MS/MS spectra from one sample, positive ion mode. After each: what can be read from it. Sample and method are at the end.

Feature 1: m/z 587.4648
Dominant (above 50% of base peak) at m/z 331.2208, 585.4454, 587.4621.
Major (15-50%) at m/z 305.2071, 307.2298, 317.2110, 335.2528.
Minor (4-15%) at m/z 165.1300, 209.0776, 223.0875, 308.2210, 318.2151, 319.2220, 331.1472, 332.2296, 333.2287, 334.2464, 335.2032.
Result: Ion formula probably C35H64NaO5+. A better scan would help confirm this. Retention time: 9.3 min.

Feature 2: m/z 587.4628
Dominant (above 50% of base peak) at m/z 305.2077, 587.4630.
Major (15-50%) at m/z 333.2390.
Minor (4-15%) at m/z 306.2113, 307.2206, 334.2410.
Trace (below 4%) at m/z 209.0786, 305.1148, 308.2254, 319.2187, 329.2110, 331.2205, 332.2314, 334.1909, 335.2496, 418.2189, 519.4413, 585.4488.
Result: Likely formula C35H64O5 ([M+Na]+, ion C35H64NaO5+). Retention time: 9.4 min.
Assigned peaks: 305.2077 = C17H30NaO3+; 333.2390 = C19H34NaO3+; 587.4630 = precursor

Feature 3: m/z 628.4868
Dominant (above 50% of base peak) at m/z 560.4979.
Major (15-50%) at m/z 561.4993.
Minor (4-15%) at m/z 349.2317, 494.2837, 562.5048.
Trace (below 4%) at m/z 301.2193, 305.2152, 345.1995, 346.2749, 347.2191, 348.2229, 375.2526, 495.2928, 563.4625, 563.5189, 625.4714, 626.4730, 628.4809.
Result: Ion formula probably C37H67NNaO5+. Another ion of the same compound would help confirm this. Retention time: 9.4 min.
Assigned peaks: 349.2317 = C19H34NaO4+

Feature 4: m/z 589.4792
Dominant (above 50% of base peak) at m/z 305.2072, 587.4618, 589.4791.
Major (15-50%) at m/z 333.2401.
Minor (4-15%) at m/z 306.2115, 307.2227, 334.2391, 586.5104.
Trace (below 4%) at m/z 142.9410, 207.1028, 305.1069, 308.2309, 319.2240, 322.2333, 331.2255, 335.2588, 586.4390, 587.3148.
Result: Ion formula probably C35H66NaO5+. Retention time: 9.5 min.

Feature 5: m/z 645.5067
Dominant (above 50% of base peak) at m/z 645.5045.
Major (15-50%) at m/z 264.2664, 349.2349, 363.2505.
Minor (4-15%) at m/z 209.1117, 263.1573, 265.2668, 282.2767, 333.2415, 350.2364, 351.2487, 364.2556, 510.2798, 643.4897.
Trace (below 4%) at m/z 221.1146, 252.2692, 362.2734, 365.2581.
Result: Ion formula probably C38H70NaO6+. A better scan would help confirm this. Retention time: 9.5 min.

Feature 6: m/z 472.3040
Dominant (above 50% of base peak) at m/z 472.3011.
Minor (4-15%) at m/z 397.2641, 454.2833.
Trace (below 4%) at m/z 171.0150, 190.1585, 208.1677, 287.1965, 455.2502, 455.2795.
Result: Ion formula probably C26H43NNaO5+. A better scan would help confirm this. Retention time: 9.5 min.

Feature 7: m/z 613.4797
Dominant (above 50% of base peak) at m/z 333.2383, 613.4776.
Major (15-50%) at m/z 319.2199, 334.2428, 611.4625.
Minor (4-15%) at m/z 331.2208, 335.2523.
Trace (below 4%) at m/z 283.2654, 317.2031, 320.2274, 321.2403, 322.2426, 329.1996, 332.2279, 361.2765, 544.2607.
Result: Ion formula probably C39H65O5+. A better scan would help confirm this. Some main peaks are unassigned, so the spectrum may be mixed. Retention time: 9.5 min.

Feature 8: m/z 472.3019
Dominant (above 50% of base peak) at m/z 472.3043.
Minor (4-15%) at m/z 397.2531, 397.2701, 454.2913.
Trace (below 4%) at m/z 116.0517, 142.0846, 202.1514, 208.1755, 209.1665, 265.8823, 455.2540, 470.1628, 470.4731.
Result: Composition C26H43NNaO5+; not identified further. A better scan would help confirm this. Retention time: 9.5 min.

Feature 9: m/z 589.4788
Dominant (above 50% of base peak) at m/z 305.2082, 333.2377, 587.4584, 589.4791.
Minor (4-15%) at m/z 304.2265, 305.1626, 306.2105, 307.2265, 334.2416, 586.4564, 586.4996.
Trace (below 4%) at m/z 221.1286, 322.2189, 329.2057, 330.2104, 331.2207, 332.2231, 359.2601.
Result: Likely formula C35H66O5 ([M+Na]+, ion C35H66NaO5+). A better scan would help confirm this. Retention time: 9.5 min.
Assigned peaks: 305.2082 = C17H30NaO3+; 333.2377 = C19H34NaO3+; 589.4791 = precursor

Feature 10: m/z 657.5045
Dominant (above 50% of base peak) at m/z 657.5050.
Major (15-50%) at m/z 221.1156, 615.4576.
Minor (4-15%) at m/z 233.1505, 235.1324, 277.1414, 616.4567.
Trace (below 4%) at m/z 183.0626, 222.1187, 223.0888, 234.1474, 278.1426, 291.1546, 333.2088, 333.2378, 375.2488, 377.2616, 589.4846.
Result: Ion formula probably C39H70NaO6+. A better scan would help confirm this. Retention time: 9.5 min.
Assigned peaks: 183.0626 = C7H12NaO4+; 233.1505 = C13H22NaO2+; 291.1546 = C15H24NaO4+; 333.2088 = C20H29O4+; 333.2378 = C19H34NaO3+; 375.2488 = C21H36NaO4+; 615.4576 = C36H64NaO6+ loss of C3H6; 657.5050 = precursor

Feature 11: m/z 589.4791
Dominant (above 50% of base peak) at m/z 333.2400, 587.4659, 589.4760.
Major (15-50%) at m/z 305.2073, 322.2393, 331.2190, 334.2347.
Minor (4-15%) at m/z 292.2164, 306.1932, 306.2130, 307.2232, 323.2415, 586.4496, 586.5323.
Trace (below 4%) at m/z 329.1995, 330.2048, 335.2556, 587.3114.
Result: Ion formula probably C35H66NaO5+. Retention time: 9.5 min.

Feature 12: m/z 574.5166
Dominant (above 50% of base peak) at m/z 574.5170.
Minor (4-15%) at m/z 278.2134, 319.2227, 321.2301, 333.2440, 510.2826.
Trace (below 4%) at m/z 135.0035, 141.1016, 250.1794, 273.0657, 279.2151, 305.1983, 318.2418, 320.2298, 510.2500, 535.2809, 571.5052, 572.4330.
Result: Ion formula probably C35H69NNaO3+. Another ion of the same compound would help confirm this. Retention time: 9.6 min.

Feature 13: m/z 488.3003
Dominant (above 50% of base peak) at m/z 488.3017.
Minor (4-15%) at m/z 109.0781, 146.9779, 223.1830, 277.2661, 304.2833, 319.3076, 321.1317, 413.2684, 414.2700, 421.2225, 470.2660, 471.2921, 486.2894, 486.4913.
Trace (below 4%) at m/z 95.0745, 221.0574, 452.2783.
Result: Ion formula probably C26H43NNaO6+. A better scan would help confirm this. Retention time: 9.7 min.

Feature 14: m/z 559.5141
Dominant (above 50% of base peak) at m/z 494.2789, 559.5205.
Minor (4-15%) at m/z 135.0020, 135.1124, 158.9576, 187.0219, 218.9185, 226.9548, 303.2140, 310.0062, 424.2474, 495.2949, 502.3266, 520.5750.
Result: Composition C34H68N2NaO2+; not identified further. Another ion of the same compound would help confirm this. Retention time: 9.9 min.

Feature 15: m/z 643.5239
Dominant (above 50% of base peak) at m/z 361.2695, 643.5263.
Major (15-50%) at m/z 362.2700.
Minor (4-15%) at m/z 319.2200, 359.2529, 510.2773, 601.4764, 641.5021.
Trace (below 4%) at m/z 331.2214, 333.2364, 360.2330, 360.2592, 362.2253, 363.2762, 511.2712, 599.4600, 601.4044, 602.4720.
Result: Mass differences fit C3H6 to 601.4764. Formula candidates: C36H71N2O7+, score 0.16. Retention time: 10.2 min.

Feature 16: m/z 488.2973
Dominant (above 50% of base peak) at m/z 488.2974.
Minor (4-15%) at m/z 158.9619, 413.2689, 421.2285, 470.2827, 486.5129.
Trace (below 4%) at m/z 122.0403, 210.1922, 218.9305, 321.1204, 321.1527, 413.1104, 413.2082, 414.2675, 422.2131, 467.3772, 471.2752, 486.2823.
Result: Composition C26H43NNaO6+; not identified further. A better scan would help confirm this. Retention time: 10.2 min.

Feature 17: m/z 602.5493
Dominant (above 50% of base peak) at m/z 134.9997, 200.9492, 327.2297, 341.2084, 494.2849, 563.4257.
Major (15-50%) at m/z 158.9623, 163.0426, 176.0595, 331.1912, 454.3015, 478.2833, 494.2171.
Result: Reads as inorganic or metal-containing ion. A better scan would help confirm this. Retention time: 10.2 min.

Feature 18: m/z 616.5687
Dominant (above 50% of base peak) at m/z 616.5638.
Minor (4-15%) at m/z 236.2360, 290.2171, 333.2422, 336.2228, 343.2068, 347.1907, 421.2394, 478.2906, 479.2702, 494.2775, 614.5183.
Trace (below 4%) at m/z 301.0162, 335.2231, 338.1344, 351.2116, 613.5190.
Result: Ion formula probably C40H74NO3+. A better scan would help confirm this. Retention time: 10.6 min.

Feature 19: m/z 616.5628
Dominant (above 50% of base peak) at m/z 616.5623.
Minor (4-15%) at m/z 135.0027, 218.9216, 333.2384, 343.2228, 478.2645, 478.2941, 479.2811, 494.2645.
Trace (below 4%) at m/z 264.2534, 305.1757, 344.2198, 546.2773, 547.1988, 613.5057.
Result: Ion formula probably C40H74NO3+. A better scan would help confirm this. Retention time: 10.6 min.

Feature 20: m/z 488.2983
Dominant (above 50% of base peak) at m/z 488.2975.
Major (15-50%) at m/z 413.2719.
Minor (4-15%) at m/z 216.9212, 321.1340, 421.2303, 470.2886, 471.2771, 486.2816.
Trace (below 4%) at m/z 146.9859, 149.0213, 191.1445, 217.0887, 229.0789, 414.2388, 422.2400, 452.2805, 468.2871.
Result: Ion formula probably C26H43NNaO6+. Retention time: 10.7 min.
Assigned peaks: 149.0213 = C6H6NaO3+; 191.1445 = C13H19O+; 321.1340 = C17H21O6+; 413.2719 = C26H37O4+ loss of H6NNaO2; 470.2886 = C26H41NNaO5+ loss of H2O; 488.2975 = precursor

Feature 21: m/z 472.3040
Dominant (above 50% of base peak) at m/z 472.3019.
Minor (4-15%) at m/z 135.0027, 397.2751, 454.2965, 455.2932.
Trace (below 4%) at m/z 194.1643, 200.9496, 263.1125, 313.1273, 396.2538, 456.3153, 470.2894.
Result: [M+Na]+ of C26H43NO5; probably glycodeoxycholic acid, CC(CCC(=O)NCC(=O)O)C1CCC2C3CCC4CC(O)CCC4(C)C3CC(O)C12C or a near isomer. Likely class: Steroids and steroid derivatives. Retention time: 11.1 min.
Assigned peaks: 397.2751 = C26H37O3+ loss of H6NNaO2; 454.2965 = C26H41NNaO4+ loss of H2O; 472.3019 = precursor
Possible structures for C26H43NO5 [M+Na]+ (probability): glycodeoxycholic acid, CC(CCC(=O)NCC(=O)O)C1CCC2C3CCC4CC(O)CCC4(C)C3CC(O)C12C, p=0.10; Glycohyodeoxycholic acid, CC(CCC(=O)NCC(=O)O)C1CCC2C3CC(O)C4CC(O)CCC4(C)C3CCC12C, p=0.06; CC(CCC(=O)NCC(=O)O)C1CCC2C3C(O)CC4CCCCC4(C)C3CC(O)C12C (in silico), p=0.05; none of these, p=0.79

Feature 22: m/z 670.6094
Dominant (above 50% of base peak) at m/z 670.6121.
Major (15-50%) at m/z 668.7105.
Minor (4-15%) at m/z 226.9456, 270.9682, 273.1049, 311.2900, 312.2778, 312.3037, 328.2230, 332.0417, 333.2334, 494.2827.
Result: Ion formula probably C44H80NO3+. A better scan would help confirm this. Retention time: 11.4 min.

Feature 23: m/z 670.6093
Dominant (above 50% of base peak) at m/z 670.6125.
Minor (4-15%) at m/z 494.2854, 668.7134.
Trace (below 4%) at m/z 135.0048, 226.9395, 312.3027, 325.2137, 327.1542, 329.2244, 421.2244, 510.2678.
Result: Ion formula probably C44H80NO3+. A better scan would help confirm this. Retention time: 11.4 min.

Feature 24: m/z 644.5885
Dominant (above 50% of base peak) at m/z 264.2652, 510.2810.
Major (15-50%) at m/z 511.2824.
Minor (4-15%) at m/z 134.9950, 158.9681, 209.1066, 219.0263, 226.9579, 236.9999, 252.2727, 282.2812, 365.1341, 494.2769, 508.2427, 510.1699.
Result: Ion formula probably C40H79NNaO3+. A better scan would help confirm this. Some main peaks are unassigned, so the spectrum may be mixed. Retention time: 11.4 min.

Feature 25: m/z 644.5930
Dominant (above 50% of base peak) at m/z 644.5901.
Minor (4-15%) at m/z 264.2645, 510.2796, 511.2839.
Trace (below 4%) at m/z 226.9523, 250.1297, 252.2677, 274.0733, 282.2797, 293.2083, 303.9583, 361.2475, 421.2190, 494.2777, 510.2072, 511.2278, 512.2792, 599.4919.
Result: Composition C40H79NNaO3+; not identified further. Another ion of the same compound would help confirm this. Retention time: 11.6 min.

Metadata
Source given for the study: animalia
Instrument: maXis
Preparation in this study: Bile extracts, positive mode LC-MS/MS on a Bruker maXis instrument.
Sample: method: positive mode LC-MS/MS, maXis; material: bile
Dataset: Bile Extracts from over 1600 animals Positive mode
